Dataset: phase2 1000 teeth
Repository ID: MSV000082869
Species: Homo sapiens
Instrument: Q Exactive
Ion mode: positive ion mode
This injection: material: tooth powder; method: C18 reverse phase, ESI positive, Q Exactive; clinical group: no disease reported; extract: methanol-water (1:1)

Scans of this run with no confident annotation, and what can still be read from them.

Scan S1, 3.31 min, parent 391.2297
177.0885 999 C7H9N6+
207.0991 820 C8H11N6O+
149.0234 547 C8H5O3+
283.1516 317 C13H21N3O4+•
86.0967 76 C5H12N+
301.1612 46 C11H21N6O4+
253.1419 43
167.0342 41 C8H7O4+
Annotation: Likely Hexa(methoxymethyl)melamine, COCN(COC)c1nc(N(COC)COC)nc(N(COC)COC)n1 (C15H30N6O6, [M+H]+). Class: Organonitrogen compounds. Confidence 0.78.
Candidates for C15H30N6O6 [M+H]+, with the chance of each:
Hexa(methoxymethyl)melamine, COCN(COC)c1nc(N(COC)COC)nc(N(COC)COC)n1, p=0.78
something else, p=0.22

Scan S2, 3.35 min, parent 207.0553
179.0604 999 C12H7N2+
197.0710 327
207.0551 110 C13H7N2O+ precursor
Annotation: Likely phenazine-1-carboxylic acid, O=C(O)c1cccc2nc3ccccc3nc12 (C13H8N2O2, [M+H-H2O]+). Confidence 0.88.
Candidates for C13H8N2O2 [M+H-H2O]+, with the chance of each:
phenazine-1-carboxylic acid, O=C(O)c1cccc2nc3ccccc3nc12, p=0.88
something else, p=0.12

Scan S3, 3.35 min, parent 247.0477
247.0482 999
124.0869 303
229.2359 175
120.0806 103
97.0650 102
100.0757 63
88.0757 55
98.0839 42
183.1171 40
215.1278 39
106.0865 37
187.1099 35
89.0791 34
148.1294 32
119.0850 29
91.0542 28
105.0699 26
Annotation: The ion is C13H8N2NaO2+. Another ion of the same compound would help confirm this.

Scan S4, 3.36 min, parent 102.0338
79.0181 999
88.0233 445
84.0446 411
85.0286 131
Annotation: No formula scored well. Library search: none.

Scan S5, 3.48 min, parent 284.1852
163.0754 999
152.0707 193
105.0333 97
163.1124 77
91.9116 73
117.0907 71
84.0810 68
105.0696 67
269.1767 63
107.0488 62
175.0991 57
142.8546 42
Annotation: Tentative composition C15H26NO4+.

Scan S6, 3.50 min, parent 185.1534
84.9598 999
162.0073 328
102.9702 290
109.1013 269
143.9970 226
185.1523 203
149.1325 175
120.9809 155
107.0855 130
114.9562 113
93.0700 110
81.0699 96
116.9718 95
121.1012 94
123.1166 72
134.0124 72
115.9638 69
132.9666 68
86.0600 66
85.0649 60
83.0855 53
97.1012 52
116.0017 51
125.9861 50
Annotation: C11H21O2+; most likely C11H20O2 as [M+H]+. No structure assigned. Some main peaks are unassigned, so the spectrum may be mixed.

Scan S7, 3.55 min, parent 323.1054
220.0791 999 C12H14NOS+
323.1057 256 C15H19N2O4S+ precursor
266.0839 77 C13H16NO3S+
192.0473 41 C10H10NOS+
Annotation: C15H19N2O4S+; most likely C15H18N2O4S as [M+H]+. No structure assigned. Class: Carboxylic acids and derivatives. Confidence 0.78.

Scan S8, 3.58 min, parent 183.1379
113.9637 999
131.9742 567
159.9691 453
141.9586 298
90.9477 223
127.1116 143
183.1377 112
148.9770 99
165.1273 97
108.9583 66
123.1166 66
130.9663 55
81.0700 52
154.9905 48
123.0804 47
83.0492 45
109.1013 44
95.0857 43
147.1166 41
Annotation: C11H19O2+; most likely C11H18O2 as [M+H]+. No structure assigned. Some main peaks are unassigned, so the spectrum may be mixed.

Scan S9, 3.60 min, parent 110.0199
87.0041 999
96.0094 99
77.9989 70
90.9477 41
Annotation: Probably not a sample metabolite as such: magnesium adduct ion, MgC2H4N3O+. A better scan would help confirm this. Confidence 0.90.

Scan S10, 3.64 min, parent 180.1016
180.1016 999 C10H14NO2+ precursor
152.0704 870 C8H10NO2+
137.0470 265 C7H7NO2+•
165.0783 243 C9H11NO2+•
120.0442 55 C7H6NO+
Annotation: Tentatively ethyl 4-(methylamino)benzoate, CCOC(=O)c1ccc(NC)cc1 (C10H13NO2, [M+H]+). Class: Benzene and substituted derivatives. Confidence 0.54.
Candidates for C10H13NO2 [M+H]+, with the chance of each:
ethyl 4-(methylamino)benzoate, CCOC(=O)c1ccc(NC)cc1, p=0.54
something else, p=0.46

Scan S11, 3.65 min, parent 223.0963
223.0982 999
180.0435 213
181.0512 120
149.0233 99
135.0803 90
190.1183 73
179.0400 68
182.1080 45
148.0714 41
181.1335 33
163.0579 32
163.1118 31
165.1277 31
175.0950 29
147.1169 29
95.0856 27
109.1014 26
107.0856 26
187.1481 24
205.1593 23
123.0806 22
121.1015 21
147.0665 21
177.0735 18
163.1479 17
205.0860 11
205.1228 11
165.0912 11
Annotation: Small ions: 163.1118 C11H15O+, 147.1169 C11H15+, 147.0665 C7H7N4+, 135.0803 C9H11O+, 123.0806 C8H11O+, 121.1015 C9H13+, 109.1014 C8H13+, 107.0856 C8H11+, 95.0856 C7H11+. No formula scored well. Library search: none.

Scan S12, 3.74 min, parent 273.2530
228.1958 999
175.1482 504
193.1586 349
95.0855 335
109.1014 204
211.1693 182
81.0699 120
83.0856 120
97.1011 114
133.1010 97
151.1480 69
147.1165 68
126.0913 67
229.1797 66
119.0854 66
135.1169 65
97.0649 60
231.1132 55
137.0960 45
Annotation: Mass differences fit C2H7N to 228.1958. Small ions: 97.1011 C7H13+, 83.0856 C6H11+. No formula scored well. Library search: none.

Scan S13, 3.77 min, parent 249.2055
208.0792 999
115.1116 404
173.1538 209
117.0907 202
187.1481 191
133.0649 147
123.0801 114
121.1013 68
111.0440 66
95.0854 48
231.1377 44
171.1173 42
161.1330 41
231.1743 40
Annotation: C13H29O4+; most likely C13H28O4 as [M+H]+. No structure assigned.

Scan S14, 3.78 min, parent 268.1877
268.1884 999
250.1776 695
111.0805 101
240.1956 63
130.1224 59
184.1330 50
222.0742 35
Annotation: Mass differences fit H2O to 250.1776. Tentative formulas, best first: C13H27NNaO3+, score 0.31. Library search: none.

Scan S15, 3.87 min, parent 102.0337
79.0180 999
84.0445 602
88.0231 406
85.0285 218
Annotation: Tentative composition C7H4N+. Another ion of the same compound would help confirm this. Some main peaks are unassigned, so the spectrum may be mixed.

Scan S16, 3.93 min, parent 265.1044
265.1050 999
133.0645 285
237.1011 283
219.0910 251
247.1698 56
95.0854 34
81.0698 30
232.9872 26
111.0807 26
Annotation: The ion is C12H18NaO5+. Another ion of the same compound would help confirm this.

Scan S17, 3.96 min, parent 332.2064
113.0597 999 C6H9O2+
114.0630 311
Annotation: C16H30NO6+; most likely C16H26O6 as [M+NH4]+. No structure assigned. A better scan would help confirm this. Confidence 0.92.

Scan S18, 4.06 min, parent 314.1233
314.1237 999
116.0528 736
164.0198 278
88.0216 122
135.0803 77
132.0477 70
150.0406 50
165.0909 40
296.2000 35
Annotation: Tentative formulas, best first: C15H24NO2S2+, score 0.52. If right, neutral C15H23NO2S2, [M+H]+. Assuming C15H24NO2S2+: assigned ions: 165.0909 C10H13O2+, 164.0198 C5H10NOS2+, 150.0406 C5H12NS2+, 135.0803 C9H11O+, 132.0477 C5H10NOS+, 116.0528 C5H10NS+, 88.0216 C3H6NS+. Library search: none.

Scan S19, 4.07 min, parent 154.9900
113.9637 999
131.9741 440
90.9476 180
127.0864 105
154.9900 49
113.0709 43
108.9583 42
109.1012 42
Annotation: Reads as inorganic or metal-containing ion. Confidence 0.80.
